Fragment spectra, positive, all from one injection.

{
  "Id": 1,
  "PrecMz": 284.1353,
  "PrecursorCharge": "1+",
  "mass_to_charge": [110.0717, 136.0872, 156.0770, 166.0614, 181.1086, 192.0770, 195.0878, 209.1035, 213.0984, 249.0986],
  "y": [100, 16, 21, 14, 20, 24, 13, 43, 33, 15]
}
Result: [M+H]+ of C11H17N5O4; a weak lead is CC(N)C(=O)NC(Cc1cnc[nH]1)C(=O)NCC(=O)O or something close to it. Likely class: Polypeptides. RT = 6.0 min Energy setting: 35.
Fragment ions: 110.0717 = C5H8N3+; 136.0872 = C7H10N3+; 156.0770 = C6H10N3O2+; 166.0614 = C7H8N3O2+; 181.1086 = C8H13N4O+; 192.0770 = C9H10N3O2+ (C2H8N2O2 lost); 195.0878 = C8H11N4O2+ (C3H7NO2 lost); 209.1035 = C9H13N4O2+ (C2H5NO2 lost); 213.0984 = C8H13N4O3+ (C3H5NO lost); 249.0986 = C11H13N4O3+ (H2O + NH3 lost)
Possible structures for C11H17N5O4 [M+H]+ (probability): 0.63 CC(N)C(=O)NC(Cc1cnc[nH]1)C(=O)NCC(=O)O; 0.37 something else

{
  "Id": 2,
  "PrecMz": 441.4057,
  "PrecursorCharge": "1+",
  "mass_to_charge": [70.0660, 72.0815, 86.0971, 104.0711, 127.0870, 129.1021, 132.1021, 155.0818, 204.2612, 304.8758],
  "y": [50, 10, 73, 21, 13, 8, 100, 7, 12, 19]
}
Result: Likely formula C26H49NO3 ([M+NH4]+, ion C26H53N2O3+). RT = 6.0 min Energy setting: 35.
Fragment ions: 70.0660 = C4H8N+; 72.0815 = C4H10N+; 86.0971 = C5H12N+; 104.0711 = C4H10NO2+; 127.0870 = C6H11N2O+; 129.1021 = C6H13N2O+; 132.1021 = C6H14NO2+; 155.0818 = C7H11N2O2+

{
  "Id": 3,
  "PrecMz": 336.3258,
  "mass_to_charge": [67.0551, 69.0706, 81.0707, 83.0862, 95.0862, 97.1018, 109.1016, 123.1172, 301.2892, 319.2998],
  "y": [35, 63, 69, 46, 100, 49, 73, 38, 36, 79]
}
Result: A weak lead: FA 22:2 amide, C22H41NO, [M+H]+. RT = 6.0 min Energy setting: 35.
Fragment ions: 67.0551 = C5H7+; 69.0706 = C5H9+; 81.0707 = C6H9+; 83.0862 = C6H11+; 95.0862 = C7H11+; 97.1018 = C7H13+; 109.1016 = C8H13+; 123.1172 = C9H15+; 301.2892 = C22H37+ (H2O + NH3 lost); 319.2998 = C22H39O+ (NH3 lost)

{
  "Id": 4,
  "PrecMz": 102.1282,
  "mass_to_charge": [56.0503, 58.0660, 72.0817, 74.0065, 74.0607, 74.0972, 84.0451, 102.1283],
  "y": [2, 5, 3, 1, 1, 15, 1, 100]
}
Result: [M+H]+ of C6H15N; best candidate, uncertain: Triethylamine, CCN(CC)CC. RT = 6.0 min Energy setting: 35.
Fragment ions: 58.0660 = C3H8N+ (C3H8 lost); 72.0817 = C4H10N+ (C2H6 lost); 74.0972 = C4H12N+ (C2H4 lost); 102.1283 = C6H16N+ (precursor)
Possible structures for C6H15N [M+H]+ (probability): 0.55 Triethylamine, CCN(CC)CC; 0.45 something else

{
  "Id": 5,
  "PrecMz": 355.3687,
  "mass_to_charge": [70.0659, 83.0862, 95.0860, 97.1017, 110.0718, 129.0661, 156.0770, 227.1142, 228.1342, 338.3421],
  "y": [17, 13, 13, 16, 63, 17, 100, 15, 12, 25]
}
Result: Ion formula probably C22H47N2O+. A better scan would help confirm this. RT = 6.0 min Energy setting: 35.

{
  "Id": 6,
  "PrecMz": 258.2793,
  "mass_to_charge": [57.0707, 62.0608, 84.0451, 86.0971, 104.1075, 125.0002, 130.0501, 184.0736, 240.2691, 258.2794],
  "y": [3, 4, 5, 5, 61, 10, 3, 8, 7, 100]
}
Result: Likely formula C16H35NO ([M+H]+, ion C16H36NO+). RT = 6.0 min Energy setting: 35.
Fragment ions: 57.0707 = C4H9+; 62.0608 = C2H8NO+; 86.0971 = C5H12N+; 104.1075 = C5H14NO+; 240.2691 = C16H34N+ (H2O lost); 258.2794 = C16H36NO+ (precursor)

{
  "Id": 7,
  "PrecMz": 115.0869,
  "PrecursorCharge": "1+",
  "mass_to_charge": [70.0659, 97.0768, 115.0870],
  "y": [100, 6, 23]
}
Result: Likely formula C5H10N2O ([M+H]+, ion C5H11N2O+). Likely class: Carboxylic acids and derivatives. RT = 6.0 min Energy setting: 35.
Fragment ions: 70.0659 = C4H8N+ (CH3NO lost); 97.0768 = C5H9N2+ (H2O lost); 115.0870 = C5H11N2O+ (precursor)
Possible structures (probability): 0.21 3-aminopiperidin-2-one, NC1CCCNC1=O as [M+H]+; 0.06 prolinamide, NC(=O)C1CCCN1 as [M+H]+; 0.05 Ornithine, NCCCC(N)C(=O)O as [M+H-H2O]+; 0.68 something else

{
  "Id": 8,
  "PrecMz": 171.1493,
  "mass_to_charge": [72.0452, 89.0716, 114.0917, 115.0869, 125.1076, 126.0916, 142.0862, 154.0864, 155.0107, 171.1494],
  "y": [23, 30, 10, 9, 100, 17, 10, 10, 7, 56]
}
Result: Likely formula C9H18N2O ([M+H]+, ion C9H19N2O+). The spectrum may be mixed. RT = 6.0 min Energy setting: 35.
Fragment ions: 72.0452 = C3H6NO+ (C6H13N lost); 89.0716 = C3H9N2O+ (C6H10 lost); 114.0917 = C6H12NO+ (C3H7N lost); 115.0869 = C5H11N2O+ (C4H8 lost); 125.1076 = C7H13N2+ (C2H6O lost); 126.0916 = C7H12NO+ (C2H7N lost); 171.1494 = C9H19N2O+ (precursor)

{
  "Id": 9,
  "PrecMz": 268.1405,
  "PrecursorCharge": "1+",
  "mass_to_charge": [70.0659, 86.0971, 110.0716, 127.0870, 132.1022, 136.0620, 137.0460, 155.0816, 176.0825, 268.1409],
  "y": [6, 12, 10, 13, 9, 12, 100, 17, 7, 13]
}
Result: Ion formula probably C11H18N5O3+. RT = 6.0 min Energy setting: 35.
Fragment ions: 70.0659 = C4H8N+; 86.0971 = C5H12N+; 110.0716 = C5H8N3+; 127.0870 = C6H11N2O+; 132.1022 = C6H14NO2+; 136.0620 = C5H6N5+; 137.0460 = C5H5N4O+; 155.0816 = C7H11N2O2+; 176.0825 = C9H10N3O+ (C2H8N2O2 lost); 268.1409 = C11H18N5O3+ (precursor)

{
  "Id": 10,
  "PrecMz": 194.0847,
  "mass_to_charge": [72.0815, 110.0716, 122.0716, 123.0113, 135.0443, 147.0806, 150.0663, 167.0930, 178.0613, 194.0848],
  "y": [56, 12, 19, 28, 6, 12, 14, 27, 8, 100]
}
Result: Fragments with one fitting formula: 72.0815 C4H10N+. RT = 6.0 min Energy setting: 35.

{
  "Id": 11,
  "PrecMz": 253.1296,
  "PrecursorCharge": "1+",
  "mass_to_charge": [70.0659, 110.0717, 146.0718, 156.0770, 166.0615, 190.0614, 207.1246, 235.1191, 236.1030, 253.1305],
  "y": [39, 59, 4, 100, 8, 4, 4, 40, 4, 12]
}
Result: Likely Pro-His, O=C(O)C(Cc1cnc[nH]1)NC(=O)C1CCCN1 or a close isomer (C11H16N4O3, [M+H]+). Likely class: Carboxylic acids and derivatives. RT = 6.1 min Energy setting: 35.
Fragment ions: 70.0659 = C4H8N+; 110.0717 = C5H8N3+; 146.0718 = C8H8N3+; 156.0770 = C6H10N3O2+ (C5H7NO lost); 166.0615 = C7H8N3O2+ (C4H9NO lost); 207.1246 = C10H15N4O+ (CH2O2 lost); 235.1191 = C11H15N4O2+ (H2O lost); 236.1030 = C11H14N3O3+ (NH3 lost); 253.1305 = C11H17N4O3+ (precursor)
Possible structures for C11H16N4O3 [M+H]+ (probability): 0.76 Pro-His, O=C(O)C(Cc1cnc[nH]1)NC(=O)C1CCCN1; 0.24 something else

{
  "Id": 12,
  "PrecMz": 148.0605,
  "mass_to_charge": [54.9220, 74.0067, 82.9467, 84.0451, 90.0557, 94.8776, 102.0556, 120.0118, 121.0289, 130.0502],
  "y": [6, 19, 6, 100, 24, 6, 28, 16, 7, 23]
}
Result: [M+H]+ of C5H9NO4, probably glutamic acid, NC(CCC(=O)O)C(=O)O. Likely class: Carboxylic acids and derivatives. RT = 6.1 min Energy setting: 35.
Fragment ions: 84.0451 = C4H6NO+ (CH2O2 + H2O lost); 90.0557 = C3H8NO2+ (C2H2O2 lost); 102.0556 = C4H8NO2+ (CH2O2 lost); 130.0502 = C5H8NO3+ (H2O lost)
Possible structures for C5H9NO4 [M+H]+ (probability): 0.72 glutamic acid, NC(CCC(=O)O)C(=O)O; 0.28 something else

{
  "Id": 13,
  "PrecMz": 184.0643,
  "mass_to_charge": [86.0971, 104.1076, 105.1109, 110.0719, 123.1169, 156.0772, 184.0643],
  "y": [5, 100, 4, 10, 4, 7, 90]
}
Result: Ion formula probably C5H14NO4S+. The call may need more than this one scan. RT = 6.1 min Energy setting: 35.
Fragment ions: 86.0971 = C5H12N+ (H2O4S lost); 104.1076 = C5H14NO+ (SO3 lost); 184.0643 = C5H14NO4S+ (precursor)
Possible structures for C5H13NO4S [M+H]+ (probability): 0.44 choline sulfate, C[N+](C)(C)CCOS(=O)(=O)[O-]; 0.04 CCCNCCOS(=O)(=O)O (in silico); 0.52 something else

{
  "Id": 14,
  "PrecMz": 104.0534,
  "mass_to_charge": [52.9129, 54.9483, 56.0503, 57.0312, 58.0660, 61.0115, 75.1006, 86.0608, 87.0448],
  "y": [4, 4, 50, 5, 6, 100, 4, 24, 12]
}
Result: Likely formula C4H9NS ([M+H]+, ion C4H10NS+). The spectrum may be mixed. RT = 6.1 min Energy setting: 35.
Fragment ions: 56.0503 = C3H6N+ (CH4S lost); 58.0660 = C3H8N+ (CH2S lost); 61.0115 = C2H5S+ (C2H5N lost)

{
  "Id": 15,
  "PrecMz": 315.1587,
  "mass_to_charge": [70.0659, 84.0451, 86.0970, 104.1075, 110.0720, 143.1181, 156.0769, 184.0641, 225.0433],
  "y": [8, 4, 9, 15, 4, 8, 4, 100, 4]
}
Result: Fragments with one fitting formula: 143.1181 C7H15N2O+, 104.1075 C5H14NO+, 86.0970 C5H12N+, 70.0659 C4H8N+. RT = 6.1 min Energy setting: 35.

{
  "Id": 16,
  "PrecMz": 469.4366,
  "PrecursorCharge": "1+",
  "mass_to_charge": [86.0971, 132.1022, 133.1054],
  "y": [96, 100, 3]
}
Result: Ion formula probably C28H57N2O3+. RT = 6.1 min Energy setting: 35.
Fragment ions: 86.0971 = C5H12N+; 132.1022 = C6H14NO2+

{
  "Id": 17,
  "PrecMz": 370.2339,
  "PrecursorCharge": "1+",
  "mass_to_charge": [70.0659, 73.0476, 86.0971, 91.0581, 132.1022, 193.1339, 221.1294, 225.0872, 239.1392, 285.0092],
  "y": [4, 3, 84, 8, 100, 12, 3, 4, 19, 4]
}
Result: Ion formula probably C18H32N3O5+. RT = 6.1 min Energy setting: 35.
Fragment ions: 86.0971 = C5H12N+; 132.1022 = C6H14NO2+; 193.1339 = C11H17N2O+; 239.1392 = C12H19N2O3+

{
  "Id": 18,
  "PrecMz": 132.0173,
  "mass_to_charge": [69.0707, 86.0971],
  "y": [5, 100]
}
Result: Unknown. The spectrum may be mixed. RT = 6.1 min Energy setting: 35.

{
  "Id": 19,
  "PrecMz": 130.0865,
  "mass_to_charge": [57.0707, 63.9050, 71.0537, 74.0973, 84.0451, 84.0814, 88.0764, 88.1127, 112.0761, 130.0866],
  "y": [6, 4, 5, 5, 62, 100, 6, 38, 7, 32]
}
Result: Likely formula C6H11NO2 ([M+H]+, ion C6H12NO2+). The spectrum may be mixed. RT = 6.2 min Energy setting: 35.
Fragment ions: 57.0707 = C4H9+ (C2H3NO2 lost); 74.0973 = C4H12N+ (C2O2 lost); 84.0451 = C4H6NO+ (C2H6O lost); 84.0814 = C5H10N+ (CH2O2 lost); 88.0764 = C4H10NO+ (C2H2O lost); 112.0761 = C6H10NO+ (H2O lost); 130.0866 = C6H12NO2+ (precursor)

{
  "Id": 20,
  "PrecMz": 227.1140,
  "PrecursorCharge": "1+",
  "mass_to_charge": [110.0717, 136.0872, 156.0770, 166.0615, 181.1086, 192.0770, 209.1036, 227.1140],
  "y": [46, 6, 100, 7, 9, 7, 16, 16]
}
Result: [M+H]+ of C9H14N4O3; a weak lead is Alanylhistidine, CC(N)C(=O)NC(Cc1cnc[nH]1)C(=O)O or something close to it. RT = 6.2 min Energy setting: 35.
Fragment ions: 110.0717 = C5H8N3+; 136.0872 = C7H10N3+ (C2H5NO3 lost); 156.0770 = C6H10N3O2+ (C3H5NO lost); 166.0615 = C7H8N3O2+ (C2H7NO lost); 181.1086 = C8H13N4O+ (CH2O2 lost); 192.0770 = C9H10N3O2+ (H2O + NH3 lost); 209.1036 = C9H13N4O2+ (H2O lost); 227.1140 = C9H15N4O3+ (precursor)
Possible structures for C9H14N4O3 [M+H]+ (probability): 0.66 Alanylhistidine, CC(N)C(=O)NC(Cc1cnc[nH]1)C(=O)O; 0.06 2,5-diamino-3-(1H-imidazol-5-yl)-4-oxohexanoic acid, CC(N)C(=O)C(c1cnc[nH]1)C(N)C(=O)O; 0.28 something else

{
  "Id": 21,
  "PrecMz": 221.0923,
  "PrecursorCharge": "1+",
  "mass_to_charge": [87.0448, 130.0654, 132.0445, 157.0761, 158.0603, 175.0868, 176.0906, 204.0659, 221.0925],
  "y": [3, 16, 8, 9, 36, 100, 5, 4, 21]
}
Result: [M+H]+ of C11H12N2O3; best candidate, uncertain: Oxindolylalanine, NC(CC1C(=O)Nc2ccccc21)C(=O)O. RT = 6.2 min Energy setting: 35.
Fragment ions: 130.0654 = C9H8N+ (C2H5NO3 lost); 132.0445 = C8H6NO+ (C3H7NO2 lost); 157.0761 = C10H9N2+ (CH2O2 + H2O lost); 158.0603 = C10H8NO+ (CH5NO2 lost); 175.0868 = C10H11N2O+ (CH2O2 lost); 204.0659 = C11H10NO3+ (NH3 lost); 221.0925 = C11H13N2O3+ (precursor)
Possible structures for C11H12N2O3 [M+H]+ (probability): 0.63 Oxindolylalanine, NC(CC1C(=O)Nc2ccccc21)C(=O)O; 0.04 O=C(O)C1CC2c3ccccc3NOC2N1; 0.04 2-(3-amino-2-oxo-3,4-dihydro-1H-quinolin-4-yl)acetic acid, NC1C(=O)Nc2ccccc2C1CC(=O)O; 0.03 O=C(O)C1CC2(O)c3ccccc3NC2N1; 0.26 something else

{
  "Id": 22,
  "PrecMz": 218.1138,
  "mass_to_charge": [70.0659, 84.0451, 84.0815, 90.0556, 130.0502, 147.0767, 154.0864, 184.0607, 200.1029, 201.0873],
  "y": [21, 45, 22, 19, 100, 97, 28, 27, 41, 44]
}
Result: [M+H]+ of C8H15N3O4; a weak lead is Alanyl-l-glutamine, CC(N)C(=O)NC(CCC(N)=O)C(=O)O or something close to it. Likely class: Carboxylic acids and derivatives. RT = 6.2 min Energy setting: 35.
Fragment ions: 70.0659 = C4H8N+; 84.0451 = C4H6NO+; 84.0815 = C5H10N+; 90.0556 = C3H8NO2+; 130.0502 = C5H8NO3+ (C3H8N2O lost); 147.0767 = C5H11N2O3+ (C3H5NO lost); 200.1029 = C8H14N3O3+ (H2O lost); 201.0873 = C8H13N2O4+ (NH3 lost)
Possible structures for C8H15N3O4 [M+H]+ (probability): 0.57 Alanyl-l-glutamine, CC(N)C(=O)NC(CCC(N)=O)C(=O)O; 0.43 something else

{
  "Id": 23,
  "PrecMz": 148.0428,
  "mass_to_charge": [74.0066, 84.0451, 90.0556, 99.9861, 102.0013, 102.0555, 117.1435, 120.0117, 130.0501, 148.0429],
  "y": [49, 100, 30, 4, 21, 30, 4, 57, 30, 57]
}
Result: Ion formula probably C5H10NO2S+. The spectrum may be mixed. RT = 6.2 min Energy setting: 35.
Fragment ions: 74.0066 = C2H4NS+ (C3H6O2 lost); 84.0451 = C4H6NO+ (CH4OS lost); 90.0556 = C3H8NO2+ (C2H2S lost); 99.9861 = C3H2NOS+ (C2H8O lost); 102.0013 = C3H4NOS+ (C2H6O lost); 102.0555 = C4H8NO2+ (CH2S lost); 120.0117 = C3H6NO2S+ (C2H4 lost); 148.0429 = C5H10NO2S+ (precursor)

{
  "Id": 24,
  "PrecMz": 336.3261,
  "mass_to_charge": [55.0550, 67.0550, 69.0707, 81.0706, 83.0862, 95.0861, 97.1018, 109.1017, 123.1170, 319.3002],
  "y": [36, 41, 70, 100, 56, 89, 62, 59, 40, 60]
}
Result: A weak lead: FA 22:2 amide, C22H41NO, [M+H]+. RT = 6.2 min Energy setting: 35.
Fragment ions: 55.0550 = C4H7+; 67.0550 = C5H7+; 69.0707 = C5H9+; 81.0706 = C6H9+; 83.0862 = C6H11+; 95.0861 = C7H11+; 97.1018 = C7H13+; 109.1017 = C8H13+; 123.1170 = C9H15+; 319.3002 = C22H39O+ (NH3 lost)

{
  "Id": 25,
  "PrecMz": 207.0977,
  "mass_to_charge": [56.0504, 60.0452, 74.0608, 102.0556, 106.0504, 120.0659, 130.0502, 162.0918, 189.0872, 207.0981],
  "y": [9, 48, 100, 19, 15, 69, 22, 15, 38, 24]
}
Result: [M+H]+ of C7H14N2O5; a weak lead is Serinylthreonine, CC(O)C(NC(=O)C(N)CO)C(=O)O or something close to it. RT = 6.2 min Energy setting: 35.
Fragment ions: 56.0504 = C3H6N+; 60.0452 = C2H6NO+; 74.0608 = C3H8NO+; 102.0556 = C4H8NO2+; 106.0504 = C3H8NO3+; 120.0659 = C4H10NO3+ (C3H5NO2 lost); 130.0502 = C5H8NO3+ (C2H7NO2 lost); 189.0872 = C7H13N2O4+ (H2O lost); 207.0981 = C7H15N2O5+ (precursor)
Possible structures for C7H14N2O5 [M+H]+ (probability): 0.70 Serinylthreonine, CC(O)C(NC(=O)C(N)CO)C(=O)O; 0.30 something else

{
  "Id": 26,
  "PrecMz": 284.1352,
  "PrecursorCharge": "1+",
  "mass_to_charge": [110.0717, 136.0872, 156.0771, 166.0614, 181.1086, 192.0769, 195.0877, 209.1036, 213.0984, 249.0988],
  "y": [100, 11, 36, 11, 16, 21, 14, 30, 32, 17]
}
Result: [M+H]+ of C11H17N5O4; a weak lead is CC(N)C(=O)NC(Cc1cnc[nH]1)C(=O)NCC(=O)O or something close to it. RT = 6.2 min Energy setting: 35.
Fragment ions: 110.0717 = C5H8N3+; 136.0872 = C7H10N3+; 156.0771 = C6H10N3O2+; 166.0614 = C7H8N3O2+; 181.1086 = C8H13N4O+; 192.0769 = C9H10N3O2+ (C2H8N2O2 lost); 195.0877 = C8H11N4O2+ (C3H7NO2 lost); 209.1036 = C9H13N4O2+ (C2H5NO2 lost); 213.0984 = C8H13N4O3+ (C3H5NO lost); 249.0988 = C11H13N4O3+ (H2O + NH3 lost)
Possible structures for C11H17N5O4 [M+H]+ (probability): 0.63 CC(N)C(=O)NC(Cc1cnc[nH]1)C(=O)NCC(=O)O; 0.37 something else

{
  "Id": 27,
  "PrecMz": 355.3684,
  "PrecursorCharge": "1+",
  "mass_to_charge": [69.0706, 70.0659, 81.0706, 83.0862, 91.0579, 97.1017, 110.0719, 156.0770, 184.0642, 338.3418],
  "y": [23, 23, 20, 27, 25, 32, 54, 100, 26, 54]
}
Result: Ion formula probably C22H47N2O+. A better scan would help confirm this. RT = 6.2 min Energy setting: 35.

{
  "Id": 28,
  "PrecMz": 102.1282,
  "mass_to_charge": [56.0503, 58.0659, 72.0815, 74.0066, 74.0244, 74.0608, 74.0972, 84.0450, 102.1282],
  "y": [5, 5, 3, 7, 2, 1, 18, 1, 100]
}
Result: [M+H]+ of C6H15N, probably Triethylamine, CCN(CC)CC. RT = 6.2 min Energy setting: 35.
Fragment ions: 58.0659 = C3H8N+ (C3H8 lost); 72.0815 = C4H10N+ (C2H6 lost); 74.0972 = C4H12N+ (C2H4 lost); 102.1282 = C6H16N+ (precursor)
Possible structures for C6H15N [M+H]+ (probability): 0.75 Triethylamine, CCN(CC)CC; 0.25 something else

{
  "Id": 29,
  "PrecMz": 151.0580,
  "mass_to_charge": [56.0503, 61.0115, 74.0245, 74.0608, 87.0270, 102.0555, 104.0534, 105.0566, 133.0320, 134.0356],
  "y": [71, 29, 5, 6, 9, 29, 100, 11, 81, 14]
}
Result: Fragments with one fitting formula: 74.0608 C3H8NO+. The spectrum may be mixed. RT = 6.2 min Energy setting: 35.

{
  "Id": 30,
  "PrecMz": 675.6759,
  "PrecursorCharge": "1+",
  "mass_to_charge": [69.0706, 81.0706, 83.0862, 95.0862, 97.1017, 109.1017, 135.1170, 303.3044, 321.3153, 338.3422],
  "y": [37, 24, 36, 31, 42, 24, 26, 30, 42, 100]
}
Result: Ion formula probably C44H87N2O2+. RT = 6.2 min Energy setting: 35.
Fragment ions: 69.0706 = C5H9+; 81.0706 = C6H9+; 83.0862 = C6H11+; 95.0862 = C7H11+; 97.1017 = C7H13+; 109.1017 = C8H13+; 135.1170 = C10H15+; 338.3422 = C22H44NO+

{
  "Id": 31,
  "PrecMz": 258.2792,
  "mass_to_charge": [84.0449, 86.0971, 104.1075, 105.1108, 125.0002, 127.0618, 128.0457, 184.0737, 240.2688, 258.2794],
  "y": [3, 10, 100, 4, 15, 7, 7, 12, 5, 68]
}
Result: Likely formula C16H35NO ([M+H]+, ion C16H36NO+). The spectrum may be mixed. RT = 6.2 min Energy setting: 35.
Fragment ions: 86.0971 = C5H12N+; 104.1075 = C5H14NO+; 240.2688 = C16H34N+ (H2O lost); 258.2794 = C16H36NO+ (precursor)

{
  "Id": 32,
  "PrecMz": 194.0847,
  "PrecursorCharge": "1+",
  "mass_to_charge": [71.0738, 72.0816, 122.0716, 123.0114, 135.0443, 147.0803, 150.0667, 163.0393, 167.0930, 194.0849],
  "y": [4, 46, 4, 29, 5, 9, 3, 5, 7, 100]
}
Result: Fragments with one fitting formula: 72.0816 C4H10N+. RT = 6.2 min Energy setting: 35.

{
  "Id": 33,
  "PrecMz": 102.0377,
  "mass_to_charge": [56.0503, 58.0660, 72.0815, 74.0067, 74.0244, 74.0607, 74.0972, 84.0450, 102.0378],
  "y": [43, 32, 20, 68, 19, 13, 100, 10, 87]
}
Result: Mass differences fit C2H4 to 74.0067. The spectrum may be mixed. RT = 6.2 min Energy setting: 35.

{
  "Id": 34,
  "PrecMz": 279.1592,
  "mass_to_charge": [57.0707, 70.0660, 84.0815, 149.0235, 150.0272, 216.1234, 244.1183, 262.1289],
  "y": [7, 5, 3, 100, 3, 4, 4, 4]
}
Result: Likely formula C16H22O4 ([M+H]+, ion C16H23O4+). Likely class: Benzene and substituted derivatives. RT = 6.2 min Energy setting: 35.
Fragment ions: 57.0707 = C4H9+; 149.0235 = C8H5O3+
Possible structures for C16H22O4 [M+H]+ (probability): 0.43 Dibutyl phthalate, CCCCOC(=O)c1ccccc1C(=O)OCCCC; 0.12 Diisobutyl phthalate, CC(C)COC(=O)c1ccccc1C(=O)OCC(C)C; 0.05 MEHP, CCCCC(CC)COC(=O)c1ccccc1C(=O)O; 0.04 Octyl hydrogen phthalate, CCCCCCCCOC(=O)c1ccccc1C(=O)O; 0.36 something else

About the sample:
Organism or sample type: Bacteroides thetaiotaomicron
Acquired on: Thermo Q-Exactive HF
Material: microbial cells
Method: HILIC-HRMS
Treatment: 13C-labelled inulin tracer
Strain: ATCC 29148
Time: 24 h
Run details: sample source: Bacteroides thetaiotaomicron cells
Dataset: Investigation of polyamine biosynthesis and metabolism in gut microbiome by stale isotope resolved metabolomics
